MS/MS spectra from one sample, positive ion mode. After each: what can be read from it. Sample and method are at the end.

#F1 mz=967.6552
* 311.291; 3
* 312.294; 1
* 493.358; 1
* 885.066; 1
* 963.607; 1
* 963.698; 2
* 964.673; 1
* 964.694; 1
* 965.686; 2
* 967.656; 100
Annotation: Best ion formula, uncertain: C48H96NaO17+. This ion alone may not settle the call. Retention time: 468 s.

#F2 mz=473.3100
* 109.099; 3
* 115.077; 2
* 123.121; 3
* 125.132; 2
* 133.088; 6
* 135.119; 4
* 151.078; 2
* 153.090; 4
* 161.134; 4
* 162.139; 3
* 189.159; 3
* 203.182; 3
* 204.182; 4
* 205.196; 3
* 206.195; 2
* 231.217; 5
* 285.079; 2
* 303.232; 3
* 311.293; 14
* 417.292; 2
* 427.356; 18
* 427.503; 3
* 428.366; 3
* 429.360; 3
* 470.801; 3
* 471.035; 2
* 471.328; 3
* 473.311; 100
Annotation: By mass alone: 125.132 C9H17+. No confident formula. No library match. Retention time: 469 s.

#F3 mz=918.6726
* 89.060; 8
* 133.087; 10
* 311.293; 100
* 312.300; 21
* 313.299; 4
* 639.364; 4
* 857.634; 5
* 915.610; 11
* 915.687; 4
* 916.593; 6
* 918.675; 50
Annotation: Best ion formula, uncertain: C46H96NO16+. Confidence 0.58. Retention time: 469 s.
Chance of each structure for C46H92O16 [M+NH4]+: CCCCCCCCCCCCCCCCCC(=O)OCCOCCOCCOCCOCCOCCOCCOCCOCCOCCOCCOCCOCCOCCO, p=36%; something else, p=64%

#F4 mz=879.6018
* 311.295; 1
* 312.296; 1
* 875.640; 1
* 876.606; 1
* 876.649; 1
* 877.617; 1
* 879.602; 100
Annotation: Best ion formula, uncertain: C44H88NaO15+. This ion alone may not settle the call. Retention time: 469 s.

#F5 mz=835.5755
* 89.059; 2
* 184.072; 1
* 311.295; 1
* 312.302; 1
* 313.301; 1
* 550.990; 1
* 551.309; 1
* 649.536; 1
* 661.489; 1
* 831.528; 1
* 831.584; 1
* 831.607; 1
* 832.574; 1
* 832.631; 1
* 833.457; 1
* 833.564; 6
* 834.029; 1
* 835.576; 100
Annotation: Best ion formula, uncertain: C42H84NaO14+. This ion alone may not settle the call. Retention time: 470 s.

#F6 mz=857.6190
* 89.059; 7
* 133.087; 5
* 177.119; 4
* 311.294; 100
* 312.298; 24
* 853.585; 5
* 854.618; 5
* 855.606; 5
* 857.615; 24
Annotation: Best ion formula, uncertain: C44H89O15+. This scan alone may not settle the call. Confidence 0.72. Retention time: 470 s.
Chance of each structure for C44H88O15 [M+H]+: CCCCCCCCCCCCCCCCCC(=O)OCCOCCOCCOCCOCCOCCOCCOCCOCCOCCOCCOCCOCCO (in silico), p=12%; something else, p=88%

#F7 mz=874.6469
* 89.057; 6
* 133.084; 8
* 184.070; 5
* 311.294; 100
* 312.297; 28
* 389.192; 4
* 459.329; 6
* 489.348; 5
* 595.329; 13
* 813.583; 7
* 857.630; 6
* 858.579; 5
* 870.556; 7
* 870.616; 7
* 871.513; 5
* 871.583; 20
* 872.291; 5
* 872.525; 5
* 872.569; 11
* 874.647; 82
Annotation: C44H92NO15+; most likely C44H88O15 as [M+NH4]+. No structure assigned. This scan alone may not settle the call. Confidence 0.83. Retention time: 471 s.
Chance of each structure for C44H88O15 [M+NH4]+: CCCCCCCCCCCCCCCCCC(=O)OCCOCCOCCOCCOCCOCCOCCOCCOCCOCCOCCOCCOCCO (in silico), p=17%; something else, p=83%

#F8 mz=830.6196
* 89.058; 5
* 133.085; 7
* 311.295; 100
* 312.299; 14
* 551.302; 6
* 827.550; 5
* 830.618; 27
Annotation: Best ion formula, uncertain: C42H88NO14+. This scan alone may not settle the call. Retention time: 471 s.

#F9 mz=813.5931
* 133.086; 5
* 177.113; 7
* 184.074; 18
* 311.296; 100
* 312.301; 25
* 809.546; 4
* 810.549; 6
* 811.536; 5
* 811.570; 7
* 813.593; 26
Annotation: Best ion formula, uncertain: C42H85O14+. This scan alone may not settle the call. Retention time: 471 s.

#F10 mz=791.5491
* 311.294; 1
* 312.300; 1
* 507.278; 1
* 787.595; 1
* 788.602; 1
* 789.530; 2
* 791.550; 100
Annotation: Composition C40H80NaO13+; not identified further. This ion alone may not settle the call. Retention time: 472 s.

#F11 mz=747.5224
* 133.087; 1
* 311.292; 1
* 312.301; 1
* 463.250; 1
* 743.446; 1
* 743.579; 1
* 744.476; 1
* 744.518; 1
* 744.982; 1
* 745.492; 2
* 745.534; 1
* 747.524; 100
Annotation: Best ion formula, uncertain: C38H76NaO12+. This scan alone may not settle the call. Retention time: 472 s.

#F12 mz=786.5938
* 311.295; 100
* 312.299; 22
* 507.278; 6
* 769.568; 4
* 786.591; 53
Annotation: Best ion formula, uncertain: C40H84NO13+. This ion alone may not settle the call. Confidence 0.88. Retention time: 472 s.

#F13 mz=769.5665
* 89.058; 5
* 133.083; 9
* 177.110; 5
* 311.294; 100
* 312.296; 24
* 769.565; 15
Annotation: C40H81O13+; most likely C40H80O13 as [M+H]+. No structure assigned. This scan alone may not settle the call. Confidence 0.81. Retention time: 472 s.
Chance of each structure for C40H80O13 [M+H]+: CCCCCCCCCCCCCCCCCC(=O)OCCOCCOCCOCCOCCOCCOCCOCCOCCOCCOCCO, p=38%; something else, p=62%

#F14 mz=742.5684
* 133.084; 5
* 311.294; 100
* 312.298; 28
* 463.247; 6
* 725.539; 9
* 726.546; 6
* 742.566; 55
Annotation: Best ion formula, uncertain: C38H80NO12+. This ion alone may not settle the call. Confidence 0.74. Retention time: 474 s.

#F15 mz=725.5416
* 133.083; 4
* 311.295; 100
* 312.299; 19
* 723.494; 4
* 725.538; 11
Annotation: Best ion formula, uncertain: C38H77O12+. This ion alone may not settle the call. Confidence 0.75. Retention time: 474 s.

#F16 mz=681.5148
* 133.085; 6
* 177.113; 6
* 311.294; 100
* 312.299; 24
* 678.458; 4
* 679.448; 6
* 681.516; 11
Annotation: C36H73O11+; most likely C36H72O11 as [M+H]+. No structure assigned. This scan alone may not settle the call. Confidence 0.77. Retention time: 475 s.
Chance of each structure for C36H72O11 [M+H]+: CCCCCCCCCCCCCCCCCC(=O)OCCOCCOCCOCCOCCOCCOCCOCCOCCO, p=28%; something else, p=72%

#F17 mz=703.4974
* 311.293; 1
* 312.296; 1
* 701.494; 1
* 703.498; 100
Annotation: Composition C36H72NaO11+; not identified further. This scan alone may not settle the call. Retention time: 475 s.

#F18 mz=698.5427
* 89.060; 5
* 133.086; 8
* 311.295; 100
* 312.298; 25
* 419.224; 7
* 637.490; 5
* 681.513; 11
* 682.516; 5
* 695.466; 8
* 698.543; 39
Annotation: [M+NH4]+ of C36H72O11; a weak lead is CCCCCCCCCCCCCCCCCC(=O)OCCOCCOCCOCCOCCOCCOCCOCCOCCO or something close to it. Likely class: Fatty Acyls. Confidence 0.68. Retention time: 476 s.
Chance of each structure for C36H72O11 [M+NH4]+: CCCCCCCCCCCCCCCCCC(=O)OCCOCCOCCOCCOCCOCCOCCOCCOCCO, p=68%; something else, p=32%

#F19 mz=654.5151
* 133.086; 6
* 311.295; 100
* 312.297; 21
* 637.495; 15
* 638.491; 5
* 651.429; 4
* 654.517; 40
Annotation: Best ion formula, uncertain: C34H72NO10+. This ion alone may not settle the call. Confidence 0.72. Retention time: 476 s.
